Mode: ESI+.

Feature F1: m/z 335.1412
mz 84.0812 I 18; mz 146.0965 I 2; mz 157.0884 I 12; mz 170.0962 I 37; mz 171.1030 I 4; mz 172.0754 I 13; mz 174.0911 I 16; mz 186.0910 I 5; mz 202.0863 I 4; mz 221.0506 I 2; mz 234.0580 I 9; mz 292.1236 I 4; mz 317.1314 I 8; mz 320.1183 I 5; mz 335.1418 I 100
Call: [M+H]+ of C17H22N2O3S; a weak lead is 1-[5-(dimethylamino)naphthalen-1-yl]sulfonylpiperidin-3-ol, CN(C)c1cccc2c(S(=O)(=O)N3CCCC(O)C3)cccc12 or something close to it. Retention 20.3 min.
Structure candidates for C17H22N2O3S [M+H]+, most likely first: 1-[5-(dimethylamino)naphthalen-1-yl]sulfonylpiperidin-3-ol, CN(C)c1cccc2c(S(=O)(=O)N3CCCC(O)C3)cccc12 (41%); 1-[5-(dimethylamino)naphthalen-1-yl]sulfonylpiperidin-4-ol, CN(C)c1cccc2c(S(=O)(=O)N3CCC(O)CC3)cccc12 (17%); CN(C)c1cccc2c(S(=O)(=O)N3CCCC3CO)cccc12 (4%); none of these (38%)
Annotated peaks: 84.0812 C5H10N+; 146.0965 C10H12N+ (C7H11NO3S lost); 157.0884 C11H11N+•; 170.0962 C12H12N+ (C5H11NO3S lost); 172.0754 C11H10NO+ (C6H13NO2S lost); 174.0911 C11H12NO+ (C6H11NO2S lost); 186.0910 C12H12NO+ (C5H11NO2S lost); 202.0863 C12H12NO2+ (C5H11NOS lost); 234.0580 C12H12NO2S+ (C5H11NO lost); 292.1236 C15H20N2O2S+•; 317.1314 C17H21N2O2S+ (H2O lost); 335.1418 C17H23N2O3S+ (precursor)

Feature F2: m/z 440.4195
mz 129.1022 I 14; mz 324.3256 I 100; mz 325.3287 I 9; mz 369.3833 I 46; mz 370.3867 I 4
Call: Ranked ion formulas (unconfirmed): C26H54N3O2+, score 0.84. Top candidate: [M+H]+ of C26H53N3O2. Assuming C26H54N3O2+: fragments: 369.3833 C23H49N2O+, 324.3256 C21H42NO+, 129.1022 C6H13N2O+. Retention 20.3 min.

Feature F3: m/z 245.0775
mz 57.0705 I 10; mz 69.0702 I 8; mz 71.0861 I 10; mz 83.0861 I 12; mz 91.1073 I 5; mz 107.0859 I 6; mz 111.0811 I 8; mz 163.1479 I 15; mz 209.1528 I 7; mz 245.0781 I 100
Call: Ion formula probably C12H14NaO4+. This scan alone may not settle the call. Retention 20.3 min.
Annotated peaks: 57.0705 C4H9+ (C8H5NaO4 lost); 69.0702 C5H9+ (C7H5NaO4 lost); 71.0861 C5H11+ (C7H3NaO4 lost); 83.0861 C6H11+ (C6H3NaO4 lost); 107.0859 C8H11+ (C4H3NaO4 lost); 111.0811 C7H11O+ (C5H3NaO3 lost); 245.0781 C12H14NaO4+ (precursor)

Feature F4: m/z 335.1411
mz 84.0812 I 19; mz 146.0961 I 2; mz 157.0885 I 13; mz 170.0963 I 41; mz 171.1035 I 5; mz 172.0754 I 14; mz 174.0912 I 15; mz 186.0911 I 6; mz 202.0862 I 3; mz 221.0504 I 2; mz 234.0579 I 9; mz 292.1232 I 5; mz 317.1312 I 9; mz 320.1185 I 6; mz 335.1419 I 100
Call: [M+H]+ of C17H22N2O3S; a weak lead is 1-[5-(dimethylamino)naphthalen-1-yl]sulfonylpiperidin-3-ol, CN(C)c1cccc2c(S(=O)(=O)N3CCCC(O)C3)cccc12 or something close to it. Retention 20.4 min.
Structure candidates for C17H22N2O3S [M+H]+, most likely first: 1-[5-(dimethylamino)naphthalen-1-yl]sulfonylpiperidin-3-ol, CN(C)c1cccc2c(S(=O)(=O)N3CCCC(O)C3)cccc12 (41%); 1-[5-(dimethylamino)naphthalen-1-yl]sulfonylpiperidin-4-ol, CN(C)c1cccc2c(S(=O)(=O)N3CCC(O)CC3)cccc12 (17%); CN(C)c1cccc2c(S(=O)(=O)N3CCCC3CO)cccc12 (4%); none of these (38%)
Annotated peaks: 84.0812 C5H10N+; 146.0961 C10H12N+ (C7H11NO3S lost); 157.0885 C11H11N+•; 170.0963 C12H12N+ (C5H11NO3S lost); 172.0754 C11H10NO+ (C6H13NO2S lost); 174.0912 C11H12NO+ (C6H11NO2S lost); 186.0911 C12H12NO+ (C5H11NO2S lost); 202.0862 C12H12NO2+ (C5H11NOS lost); 234.0579 C12H12NO2S+ (C5H11NO lost); 320.1185 C16H20N2O3S+•; 335.1419 C17H23N2O3S+ (precursor)

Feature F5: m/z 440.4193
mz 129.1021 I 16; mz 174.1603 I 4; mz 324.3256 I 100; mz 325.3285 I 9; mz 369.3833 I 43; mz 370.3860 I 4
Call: Ranked ion formulas (unconfirmed): C26H54N3O2+, score 0.80. Top candidate: [M+H]+ of C26H53N3O2. Assuming C26H54N3O2+: assigned ions: 369.3833 C23H49N2O+, 324.3256 C21H42NO+, 174.1603 C8H20N3O+, 129.1021 C6H13N2O+. Retention 20.4 min.

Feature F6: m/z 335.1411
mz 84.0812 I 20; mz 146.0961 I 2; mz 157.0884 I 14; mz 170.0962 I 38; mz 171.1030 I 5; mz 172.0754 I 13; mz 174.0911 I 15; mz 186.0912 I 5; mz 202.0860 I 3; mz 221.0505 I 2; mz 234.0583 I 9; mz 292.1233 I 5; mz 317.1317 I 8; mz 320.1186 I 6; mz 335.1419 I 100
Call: [M+H]+ of C17H22N2O3S; a weak lead is 1-[5-(dimethylamino)naphthalen-1-yl]sulfonylpiperidin-3-ol, CN(C)c1cccc2c(S(=O)(=O)N3CCCC(O)C3)cccc12 or something close to it. Likely class: Naphthalenes. Retention 20.4 min.
Structure candidates for C17H22N2O3S [M+H]+, most likely first: 1-[5-(dimethylamino)naphthalen-1-yl]sulfonylpiperidin-3-ol, CN(C)c1cccc2c(S(=O)(=O)N3CCCC(O)C3)cccc12 (41%); 1-[5-(dimethylamino)naphthalen-1-yl]sulfonylpiperidin-4-ol, CN(C)c1cccc2c(S(=O)(=O)N3CCC(O)CC3)cccc12 (17%); CN(C)c1cccc2c(S(=O)(=O)N3CCCC3CO)cccc12 (4%); none of these (38%)
Annotated peaks: 84.0812 C5H10N+; 146.0961 C10H12N+ (C7H11NO3S lost); 157.0884 C11H11N+•; 170.0962 C12H12N+ (C5H11NO3S lost); 172.0754 C11H10NO+ (C6H13NO2S lost); 174.0911 C11H12NO+ (C6H11NO2S lost); 186.0912 C12H12NO+ (C5H11NO2S lost); 202.0860 C12H12NO2+ (C5H11NOS lost); 234.0583 C12H12NO2S+ (C5H11NO lost); 317.1317 C17H21N2O2S+ (H2O lost); 320.1186 C16H20N2O3S+•; 335.1419 C17H23N2O3S+ (precursor)

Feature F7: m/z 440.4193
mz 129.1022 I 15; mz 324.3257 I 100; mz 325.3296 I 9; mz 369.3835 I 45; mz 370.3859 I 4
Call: Ranked ion formulas (unconfirmed): C26H54N3O2+, score 0.81. Top candidate: [M+H]+ of C26H53N3O2. Assuming C26H54N3O2+: fragments: 369.3835 C23H49N2O+, 324.3257 C21H42NO+, 129.1022 C6H13N2O+. Retention 20.4 min.

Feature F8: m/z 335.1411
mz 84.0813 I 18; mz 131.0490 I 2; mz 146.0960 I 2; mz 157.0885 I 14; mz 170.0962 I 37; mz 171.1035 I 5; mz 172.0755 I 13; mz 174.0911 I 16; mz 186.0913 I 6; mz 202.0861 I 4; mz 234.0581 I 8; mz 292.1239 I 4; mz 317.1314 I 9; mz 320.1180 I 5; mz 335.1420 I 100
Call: [M+H]+ of C17H22N2O3S; a weak lead is 1-[5-(dimethylamino)naphthalen-1-yl]sulfonylpiperidin-3-ol, CN(C)c1cccc2c(S(=O)(=O)N3CCCC(O)C3)cccc12 or something close to it. Retention 20.4 min.
Structure candidates for C17H22N2O3S [M+H]+, most likely first: 1-[5-(dimethylamino)naphthalen-1-yl]sulfonylpiperidin-3-ol, CN(C)c1cccc2c(S(=O)(=O)N3CCCC(O)C3)cccc12 (41%); 1-[5-(dimethylamino)naphthalen-1-yl]sulfonylpiperidin-4-ol, CN(C)c1cccc2c(S(=O)(=O)N3CCC(O)CC3)cccc12 (17%); CN(C)c1cccc2c(S(=O)(=O)N3CCCC3CO)cccc12 (4%); none of these (38%)
Annotated peaks: 84.0813 C5H10N+; 131.0490 C9H7O+; 146.0960 C10H12N+ (C7H11NO3S lost); 157.0885 C11H11N+•; 170.0962 C12H12N+ (C5H11NO3S lost); 172.0755 C11H10NO+ (C6H13NO2S lost); 174.0911 C11H12NO+ (C6H11NO2S lost); 186.0913 C12H12NO+ (C5H11NO2S lost); 202.0861 C12H12NO2+ (C5H11NOS lost); 234.0581 C12H12NO2S+ (C5H11NO lost); 292.1239 C15H20N2O2S+•; 317.1314 C17H21N2O2S+ (H2O lost); 335.1420 C17H23N2O3S+ (precursor)

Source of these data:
Source given for the study: environmental samples
Method: carboxylic derivatization
Title: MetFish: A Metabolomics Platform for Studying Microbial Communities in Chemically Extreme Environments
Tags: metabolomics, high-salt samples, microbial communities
